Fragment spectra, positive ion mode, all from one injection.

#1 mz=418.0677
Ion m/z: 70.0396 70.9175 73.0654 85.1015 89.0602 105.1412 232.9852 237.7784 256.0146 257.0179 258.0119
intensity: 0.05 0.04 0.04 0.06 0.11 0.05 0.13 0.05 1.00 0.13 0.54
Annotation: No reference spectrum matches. Ranked ion formulas (unconfirmed): C16H15F3N3O5S+ (score 0.24, explains 71%). Precursor loses C6H10O5 to 256.0146. Small ions: 85.1015 C6H13+. RT = 2.3 min

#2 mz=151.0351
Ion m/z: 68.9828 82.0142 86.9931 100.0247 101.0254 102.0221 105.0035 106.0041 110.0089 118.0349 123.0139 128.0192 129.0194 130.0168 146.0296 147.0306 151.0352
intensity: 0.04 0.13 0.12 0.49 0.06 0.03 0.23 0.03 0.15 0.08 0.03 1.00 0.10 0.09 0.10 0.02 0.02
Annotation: Reads as magnesium adduct ion (MgC5H7N2O2+). RT = 2.3 min

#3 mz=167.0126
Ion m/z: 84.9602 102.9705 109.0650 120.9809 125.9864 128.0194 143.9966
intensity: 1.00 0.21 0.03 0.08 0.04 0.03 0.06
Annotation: Reads as inorganic or metal-containing ion. RT = 2.3 min

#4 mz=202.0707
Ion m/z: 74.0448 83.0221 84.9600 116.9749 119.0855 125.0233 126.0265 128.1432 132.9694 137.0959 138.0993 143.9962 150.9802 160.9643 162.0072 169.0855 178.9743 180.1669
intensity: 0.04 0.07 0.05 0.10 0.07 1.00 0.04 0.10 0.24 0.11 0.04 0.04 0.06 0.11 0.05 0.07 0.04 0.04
ann: - - - - - [C6H5O3+ (loss of C2H7NO2)] - - - - - - - - - - - -
Annotation: Ion formula probably C8H12NO5+. RT = 2.4 min.
Chance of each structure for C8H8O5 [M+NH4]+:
  0.13 5-acetoxymethyl-2-furancarboxylic acid, CC(=O)OCc1ccc(C(=O)O)o1
  0.87 not listed

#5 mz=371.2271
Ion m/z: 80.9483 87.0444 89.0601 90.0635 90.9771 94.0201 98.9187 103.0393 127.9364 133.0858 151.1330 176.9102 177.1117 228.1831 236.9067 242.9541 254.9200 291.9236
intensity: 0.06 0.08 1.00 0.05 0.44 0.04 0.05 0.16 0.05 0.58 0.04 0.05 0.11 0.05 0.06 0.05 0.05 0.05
ann: - [C4H7O2+] [C4H9O2+] - - - - [C4H7O3+] - [C6H13O3+] - - [C8H17O4+] - - - - -
Annotation: Tentatively Octaethylene glycol, OCCOCCOCCOCCOCCOCCOCCOCCO (C16H34O9, [M+H]+). Another ion of the same compound would help confirm this. RT = 2.4 min

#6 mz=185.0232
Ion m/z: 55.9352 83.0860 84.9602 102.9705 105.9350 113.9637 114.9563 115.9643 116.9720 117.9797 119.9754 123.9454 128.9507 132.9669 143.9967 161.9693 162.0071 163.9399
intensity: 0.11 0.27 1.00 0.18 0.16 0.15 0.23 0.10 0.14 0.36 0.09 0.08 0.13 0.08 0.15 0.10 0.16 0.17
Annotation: Reads as inorganic or metal-containing ion. RT = 2.4 min

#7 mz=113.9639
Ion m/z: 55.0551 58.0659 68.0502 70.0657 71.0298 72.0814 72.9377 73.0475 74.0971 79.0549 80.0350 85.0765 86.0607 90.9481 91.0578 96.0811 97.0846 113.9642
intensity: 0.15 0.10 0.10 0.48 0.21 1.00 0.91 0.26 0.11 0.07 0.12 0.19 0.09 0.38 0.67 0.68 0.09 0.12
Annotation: Reads as iron adduct ion (FeC2H4NO+). This scan alone may not settle the call. RT = 2.4 min

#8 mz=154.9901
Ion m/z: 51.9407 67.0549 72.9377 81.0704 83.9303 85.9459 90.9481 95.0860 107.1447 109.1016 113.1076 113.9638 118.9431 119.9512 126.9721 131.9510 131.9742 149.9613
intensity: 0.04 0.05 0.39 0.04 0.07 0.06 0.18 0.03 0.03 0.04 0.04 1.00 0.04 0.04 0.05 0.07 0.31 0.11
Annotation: Reads as inorganic or metal-containing ion. RT = 2.5 min

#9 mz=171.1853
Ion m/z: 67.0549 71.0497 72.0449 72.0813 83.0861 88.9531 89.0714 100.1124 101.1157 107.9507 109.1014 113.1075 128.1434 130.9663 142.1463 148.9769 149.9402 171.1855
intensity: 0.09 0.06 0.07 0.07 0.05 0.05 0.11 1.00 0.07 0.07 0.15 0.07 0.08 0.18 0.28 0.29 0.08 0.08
ann: [C5H7+] - - [C4H10N+ (loss of C6H13N)] [C6H11+ (loss of C4H12N2)] - - [C6H14N+ (loss of C4H9N)] - - - [C6H13N2+ (loss of C4H10)] [C8H18N+ (loss of C2H5N)] - - - - [C10H23N2+ (precursor)]
Annotation: C10H23N2+; most likely C10H22N2 as [M+H]+. No structure assigned. RT = 2.5 min.
Chance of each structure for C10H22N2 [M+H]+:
  0.17 N,N,N',N'-tetraethylethene-1,2-diamine, CCN(C=CN(CC)CC)CC
  0.83 not listed

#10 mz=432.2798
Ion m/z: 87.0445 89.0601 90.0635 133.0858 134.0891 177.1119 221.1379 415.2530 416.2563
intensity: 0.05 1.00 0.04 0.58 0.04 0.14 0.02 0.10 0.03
ann: [C4H7O2+] [C4H9O2+] - [C6H13O3+] - [C8H17O4+] - [C18H39O10+ (loss of NH3)] -
Annotation: Likely Nonaethylene glycol, OCCOCCOCCOCCOCCOCCOCCOCCOCCO (C18H38O10, [M+NH4]+). Likely class: Organooxygen compounds. RT = 2.5 min.
Chance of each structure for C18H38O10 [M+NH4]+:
  0.88 Nonaethylene glycol, OCCOCCOCCOCCOCCOCCOCCOCCOCCO
  0.12 not listed

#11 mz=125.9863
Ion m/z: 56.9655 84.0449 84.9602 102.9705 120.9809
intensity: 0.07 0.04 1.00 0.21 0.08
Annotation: Reads as calcium adduct ion (CaC3H4NO2+). RT = 2.6 min

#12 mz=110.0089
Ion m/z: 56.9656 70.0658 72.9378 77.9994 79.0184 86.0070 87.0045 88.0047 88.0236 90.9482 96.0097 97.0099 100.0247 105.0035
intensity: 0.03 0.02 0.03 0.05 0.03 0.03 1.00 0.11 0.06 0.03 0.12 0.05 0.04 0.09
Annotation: Reads as magnesium adduct ion (MgC3H4NO2+). RT = 2.6 min

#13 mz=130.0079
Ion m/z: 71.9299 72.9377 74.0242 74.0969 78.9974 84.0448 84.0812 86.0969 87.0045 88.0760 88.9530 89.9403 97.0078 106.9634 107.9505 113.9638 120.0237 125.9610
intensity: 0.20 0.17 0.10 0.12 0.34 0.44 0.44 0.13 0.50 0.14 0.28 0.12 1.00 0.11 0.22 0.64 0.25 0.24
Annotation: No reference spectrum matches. No confident formula. RT = 2.6 min

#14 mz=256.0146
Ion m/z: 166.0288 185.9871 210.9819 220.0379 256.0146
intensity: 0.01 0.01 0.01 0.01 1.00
ann: [C8H7ClN2+•] - - [C9H7ClN5+ (loss of HCl)] [C9H8Cl2N5+ (precursor)]
Annotation: Likely lamotrigine, Nc1nnc(-c2cccc(Cl)c2Cl)c(N)n1 (C9H7Cl2N5, [M+H]+). RT = 2.6 min.
Chance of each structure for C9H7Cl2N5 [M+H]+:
  0.83 lamotrigine, Nc1nnc(-c2cccc(Cl)c2Cl)c(N)n1
  0.08 6-(2,4-dichlorophenyl)-1,2,4-triazine-3,5-diamine, Nc1nnc(-c2ccc(Cl)cc2Cl)c(N)n1
  0.05 6-(2,6-dichlorophenyl)-1,2,4-triazine-3,5-diamine, Nc1nnc(-c2c(Cl)cccc2Cl)c(N)n1
  0.04 not listed

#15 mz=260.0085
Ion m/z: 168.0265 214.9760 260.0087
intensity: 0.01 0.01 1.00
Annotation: Reads as inorganic or metal-containing ion. This scan alone may not settle the call. RT = 2.6 min

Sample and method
Species: Homo sapiens
MS platform: Q Exactive
Material: blood plasma
Study: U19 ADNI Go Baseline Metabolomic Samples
